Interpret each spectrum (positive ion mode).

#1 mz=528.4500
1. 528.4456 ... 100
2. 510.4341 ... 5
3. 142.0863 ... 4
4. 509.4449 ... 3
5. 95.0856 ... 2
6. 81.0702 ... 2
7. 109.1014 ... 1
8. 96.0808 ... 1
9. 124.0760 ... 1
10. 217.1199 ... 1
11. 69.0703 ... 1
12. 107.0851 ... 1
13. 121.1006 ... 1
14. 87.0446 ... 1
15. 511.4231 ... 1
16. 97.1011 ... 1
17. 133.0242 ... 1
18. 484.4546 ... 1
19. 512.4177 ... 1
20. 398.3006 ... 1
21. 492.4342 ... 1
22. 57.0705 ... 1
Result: Neutral losses: NH3 to 511.4231. By mass alone: 109.1014 C8H13+, 107.0851 C8H11+, 97.1011 C7H13+, 96.0808 C6H10N+, 95.0856 C7H11+, 87.0446 C4H7O2+, 81.0702 C6H9+, 69.0703 C5H9+, 57.0705 C4H9+. Eluted at 428 s.

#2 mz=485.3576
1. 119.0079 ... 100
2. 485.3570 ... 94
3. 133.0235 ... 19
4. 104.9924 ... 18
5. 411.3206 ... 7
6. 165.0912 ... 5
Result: Tentative formulas, best first: C26H49N2O6+, score 0.52. Under C26H49N2O6+: fragments: 411.3206 C23H43N2O4+, 165.0912 C10H13O2+, 133.0235 C3H5N2O4+, 119.0079 C2H3N2O4+. Eluted at 431 s.

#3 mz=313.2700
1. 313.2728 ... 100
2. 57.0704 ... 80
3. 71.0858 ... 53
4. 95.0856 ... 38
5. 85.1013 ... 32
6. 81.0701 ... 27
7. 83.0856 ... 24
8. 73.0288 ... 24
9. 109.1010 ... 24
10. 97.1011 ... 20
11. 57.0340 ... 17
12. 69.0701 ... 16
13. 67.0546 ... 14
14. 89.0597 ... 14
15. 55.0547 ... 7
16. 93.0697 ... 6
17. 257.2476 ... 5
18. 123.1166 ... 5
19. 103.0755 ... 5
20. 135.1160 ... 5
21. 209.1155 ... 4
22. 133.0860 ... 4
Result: By mass alone: 109.1010 C8H13+, 97.1011 C7H13+, 95.0856 C7H11+, 93.0697 C7H9+, 89.0597 C4H9O2+, 85.1013 C6H13+, 83.0856 C6H11+, 81.0701 C6H9+, 73.0288 C3H5O2+, 71.0858 C5H11+, 69.0701 C5H9+, 67.0546 C5H7+, 57.0704 C4H9+, 57.0340 C3H5O+, 55.0547 C4H7+. Often a marker: 89.0597 (polyethylene glycol unit); isomers are possible. Eluted at 440 s.

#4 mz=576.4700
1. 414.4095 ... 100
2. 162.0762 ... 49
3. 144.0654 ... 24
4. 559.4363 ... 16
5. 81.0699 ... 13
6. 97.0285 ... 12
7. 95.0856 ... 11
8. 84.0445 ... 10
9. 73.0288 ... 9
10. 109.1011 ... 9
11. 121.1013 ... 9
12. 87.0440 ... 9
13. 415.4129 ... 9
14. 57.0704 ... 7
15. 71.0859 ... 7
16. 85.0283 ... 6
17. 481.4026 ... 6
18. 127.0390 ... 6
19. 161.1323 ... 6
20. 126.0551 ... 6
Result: By mass alone: 161.1323 C12H17+, 144.0654 C6H10NO3+, 109.1011 C8H13+, 95.0856 C7H11+, 87.0440 C4H7O2+, 85.0283 C4H5O2+, 84.0445 C4H6NO+, 81.0699 C6H9+, 73.0288 C3H5O2+, 71.0859 C5H11+, 57.0704 C4H9+. Eluted at 420 s.

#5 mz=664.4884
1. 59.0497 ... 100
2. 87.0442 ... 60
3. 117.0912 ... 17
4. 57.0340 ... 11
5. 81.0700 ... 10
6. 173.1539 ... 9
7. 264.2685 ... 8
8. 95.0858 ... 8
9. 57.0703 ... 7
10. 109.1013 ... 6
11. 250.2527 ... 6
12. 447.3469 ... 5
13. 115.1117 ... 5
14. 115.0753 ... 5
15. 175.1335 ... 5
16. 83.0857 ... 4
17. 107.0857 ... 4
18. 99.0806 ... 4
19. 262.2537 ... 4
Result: Tentative formulas, best first: C35H71NO8P+, score 0.50. If right, neutral C35H70NO8P, [M+H]+. Under C35H71NO8P+: main product ions: 264.2685 C18H34N+, 262.2537 C18H32N+, 250.2527 C17H32N+, 175.1335 C9H19O3+, 173.1539 C10H21O2+, 117.0912 C6H13O2+, 115.1117 C7H15O+, 115.0753 C6H11O2+, 109.1013 C8H13+, 107.0857 C8H11+, 99.0806 C6H11O+, 95.0858 C7H11+, 87.0442 C4H7O2+, 83.0857 C6H11+, 81.0700 C6H9+, 59.0497 C3H7O+, 57.0703 C4H9+, 57.0340 C3H5O+. Eluted at 410 s.

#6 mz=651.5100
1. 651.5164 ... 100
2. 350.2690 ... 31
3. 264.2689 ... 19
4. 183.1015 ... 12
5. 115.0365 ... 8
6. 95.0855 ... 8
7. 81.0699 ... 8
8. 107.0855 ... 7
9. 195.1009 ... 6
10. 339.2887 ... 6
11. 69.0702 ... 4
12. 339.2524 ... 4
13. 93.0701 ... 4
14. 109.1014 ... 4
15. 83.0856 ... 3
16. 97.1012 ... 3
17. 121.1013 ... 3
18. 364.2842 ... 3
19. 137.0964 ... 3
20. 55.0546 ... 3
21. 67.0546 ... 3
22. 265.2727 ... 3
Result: By mass alone: 109.1014 C8H13+, 107.0855 C8H11+, 97.1012 C7H13+, 95.0855 C7H11+, 93.0701 C7H9+, 83.0856 C6H11+, 81.0699 C6H9+, 69.0702 C5H9+, 67.0546 C5H7+, 55.0546 C4H7+. Eluted at 427 s.

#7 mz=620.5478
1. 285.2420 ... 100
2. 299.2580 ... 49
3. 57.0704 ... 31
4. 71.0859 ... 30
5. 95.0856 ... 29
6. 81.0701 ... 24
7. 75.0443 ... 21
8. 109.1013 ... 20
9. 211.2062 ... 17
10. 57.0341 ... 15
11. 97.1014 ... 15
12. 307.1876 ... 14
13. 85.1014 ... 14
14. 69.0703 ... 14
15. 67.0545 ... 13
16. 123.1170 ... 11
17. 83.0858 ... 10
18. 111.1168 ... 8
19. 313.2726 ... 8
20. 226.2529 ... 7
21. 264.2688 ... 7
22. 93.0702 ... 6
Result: By mass alone: 123.1170 C9H15+, 111.1168 C8H15+, 109.1013 C8H13+, 97.1014 C7H13+, 95.0856 C7H11+, 93.0702 C7H9+, 85.1014 C6H13+, 83.0858 C6H11+, 81.0701 C6H9+, 75.0443 C3H7O2+, 71.0859 C5H11+, 69.0703 C5H9+, 67.0545 C5H7+, 57.0704 C4H9+, 57.0341 C3H5O+. Tentative formulas, best first: C35H74NO7+, score 0.09. Eluted at 417 s.

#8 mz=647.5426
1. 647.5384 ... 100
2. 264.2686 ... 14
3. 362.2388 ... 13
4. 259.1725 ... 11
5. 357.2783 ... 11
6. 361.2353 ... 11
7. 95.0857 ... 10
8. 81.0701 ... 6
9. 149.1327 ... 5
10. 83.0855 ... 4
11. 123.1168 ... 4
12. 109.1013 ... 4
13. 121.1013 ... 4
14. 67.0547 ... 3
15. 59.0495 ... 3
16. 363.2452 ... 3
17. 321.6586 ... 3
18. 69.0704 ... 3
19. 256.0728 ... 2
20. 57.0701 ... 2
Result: By mass alone: 149.1327 C11H17+, 123.1168 C9H15+, 109.1013 C8H13+, 95.0857 C7H11+, 83.0855 C6H11+, 81.0701 C6H9+, 69.0704 C5H9+, 67.0547 C5H7+, 59.0495 C3H7O+, 57.0701 C4H9+. Eluted at 443 s.

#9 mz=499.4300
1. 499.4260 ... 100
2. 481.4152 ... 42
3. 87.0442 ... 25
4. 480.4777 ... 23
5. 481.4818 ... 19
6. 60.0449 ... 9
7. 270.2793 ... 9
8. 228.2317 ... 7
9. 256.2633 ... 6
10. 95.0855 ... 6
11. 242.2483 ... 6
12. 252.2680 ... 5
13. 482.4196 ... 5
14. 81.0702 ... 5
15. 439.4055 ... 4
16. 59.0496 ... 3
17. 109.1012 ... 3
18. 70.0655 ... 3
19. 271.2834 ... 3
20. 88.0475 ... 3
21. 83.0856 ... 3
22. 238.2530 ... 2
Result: By mass alone: 109.1012 C8H13+, 95.0855 C7H11+, 87.0442 C4H7O2+, 83.0856 C6H11+, 81.0702 C6H9+, 70.0655 C4H8N+, 60.0449 C2H6NO+, 59.0496 C3H7O+. Eluted at 416 s.

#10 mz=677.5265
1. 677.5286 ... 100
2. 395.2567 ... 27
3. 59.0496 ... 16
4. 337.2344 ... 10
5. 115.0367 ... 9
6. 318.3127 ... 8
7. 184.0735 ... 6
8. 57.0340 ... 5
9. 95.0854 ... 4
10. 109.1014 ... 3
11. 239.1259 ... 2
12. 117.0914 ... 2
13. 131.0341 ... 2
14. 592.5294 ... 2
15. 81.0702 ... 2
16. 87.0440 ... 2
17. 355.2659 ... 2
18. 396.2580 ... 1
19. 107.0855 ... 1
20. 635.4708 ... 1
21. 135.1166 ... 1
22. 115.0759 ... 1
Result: By mass alone: 117.0914 C6H13O2+, 115.0759 C6H11O2+, 109.1014 C8H13+, 107.0855 C8H11+, 95.0854 C7H11+, 87.0440 C4H7O2+, 81.0702 C6H9+, 59.0496 C3H7O+, 57.0340 C3H5O+. Eluted at 444 s.

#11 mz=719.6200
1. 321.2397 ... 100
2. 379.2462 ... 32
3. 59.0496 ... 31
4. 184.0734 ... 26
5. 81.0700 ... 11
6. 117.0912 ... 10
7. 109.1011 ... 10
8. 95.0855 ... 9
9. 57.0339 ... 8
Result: By mass alone: 109.1011 C8H13+, 95.0855 C7H11+, 81.0700 C6H9+, 59.0496 C3H7O+, 57.0339 C3H5O+. Eluted at 445 s.

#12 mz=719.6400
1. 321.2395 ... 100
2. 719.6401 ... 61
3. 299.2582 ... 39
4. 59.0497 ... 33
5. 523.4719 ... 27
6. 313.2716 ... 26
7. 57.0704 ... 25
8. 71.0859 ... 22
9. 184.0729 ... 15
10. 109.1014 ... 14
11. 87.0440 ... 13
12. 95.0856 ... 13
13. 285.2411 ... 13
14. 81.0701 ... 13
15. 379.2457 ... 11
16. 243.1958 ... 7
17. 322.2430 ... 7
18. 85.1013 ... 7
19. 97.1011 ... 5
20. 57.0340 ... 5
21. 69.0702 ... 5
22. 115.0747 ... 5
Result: By mass alone: 109.1014 C8H13+, 97.1011 C7H13+, 95.0856 C7H11+, 87.0440 C4H7O2+, 85.1013 C6H13+, 81.0701 C6H9+, 71.0859 C5H11+, 69.0702 C5H9+, 59.0497 C3H7O+, 57.0704 C4H9+, 57.0340 C3H5O+. Eluted at 428 s.

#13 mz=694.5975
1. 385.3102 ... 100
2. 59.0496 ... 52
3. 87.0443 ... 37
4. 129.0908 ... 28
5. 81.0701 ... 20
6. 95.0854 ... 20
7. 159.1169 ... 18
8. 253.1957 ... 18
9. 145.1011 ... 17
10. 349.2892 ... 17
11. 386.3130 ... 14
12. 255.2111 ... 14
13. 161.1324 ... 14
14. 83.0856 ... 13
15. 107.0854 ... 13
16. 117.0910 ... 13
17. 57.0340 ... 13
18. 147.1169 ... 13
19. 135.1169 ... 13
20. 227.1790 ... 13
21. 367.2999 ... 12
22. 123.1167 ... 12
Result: By mass alone: 161.1324 C12H17+, 159.1169 C12H15+, 147.1169 C11H15+, 145.1011 C11H13+, 123.1167 C9H15+, 107.0854 C8H11+, 95.0854 C7H11+, 87.0443 C4H7O2+, 83.0856 C6H11+, 81.0701 C6H9+, 59.0496 C3H7O+, 57.0340 C3H5O+. Eluted at 446 s.

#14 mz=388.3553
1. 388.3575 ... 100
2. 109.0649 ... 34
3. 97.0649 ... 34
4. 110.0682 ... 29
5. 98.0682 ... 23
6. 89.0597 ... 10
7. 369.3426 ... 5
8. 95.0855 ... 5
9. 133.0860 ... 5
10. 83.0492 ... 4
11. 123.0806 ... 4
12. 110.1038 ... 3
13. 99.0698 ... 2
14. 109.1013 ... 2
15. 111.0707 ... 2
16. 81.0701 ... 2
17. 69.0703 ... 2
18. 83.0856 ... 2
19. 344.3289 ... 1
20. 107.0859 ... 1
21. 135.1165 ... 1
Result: Ion formula probably C26H46NO+. This scan alone may not settle the call. Estimated probability 0.70. Eluted at 419 s.
Fragment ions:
- 69.0703 C5H9+
- 81.0701 C6H9+
- 83.0492 C5H7O+
- 83.0856 C6H11+
- 95.0855 C7H11+
- 97.0649 C6H9O+
- 107.0859 C8H11+
- 109.0649 C7H9O+
- 109.1013 C8H13+
- 123.0806 C8H11O+
- 388.3575 precursor

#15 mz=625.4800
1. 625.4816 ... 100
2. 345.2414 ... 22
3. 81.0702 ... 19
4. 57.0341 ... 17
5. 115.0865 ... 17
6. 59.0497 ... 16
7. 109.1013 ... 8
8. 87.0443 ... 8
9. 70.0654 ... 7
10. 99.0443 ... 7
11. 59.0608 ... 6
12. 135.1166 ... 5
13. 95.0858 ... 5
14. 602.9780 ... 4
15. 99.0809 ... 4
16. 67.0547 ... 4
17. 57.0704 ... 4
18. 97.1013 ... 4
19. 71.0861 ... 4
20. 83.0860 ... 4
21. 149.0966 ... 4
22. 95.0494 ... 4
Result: By mass alone: 149.0966 C10H13O+, 115.0865 C5H11N2O+, 109.1013 C8H13+, 99.0809 C6H11O+, 97.1013 C7H13+, 95.0858 C7H11+, 87.0443 C4H7O2+, 83.0860 C6H11+, 81.0702 C6H9+, 71.0861 C5H11+, 70.0654 C4H8N+, 67.0547 C5H7+, 59.0608 C2H7N2+, 59.0497 C3H7O+, 57.0704 C4H9+, 57.0341 C3H5O+. Often a marker: 70.0654 (proline immonium); isomers are possible. Tentative formulas, best first: C35H65N2O7+, score 0.14. Eluted at 437 s.

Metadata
Organism or sample type: Homo sapiens
MS platform: Q Exactive
Clinical group: healthy
Extract: ethanol-water (9:1)
Material: feces
Method: C18 positive ESI, Q Exactive
Study: Amerindians UrbanizationGradient
MassIVE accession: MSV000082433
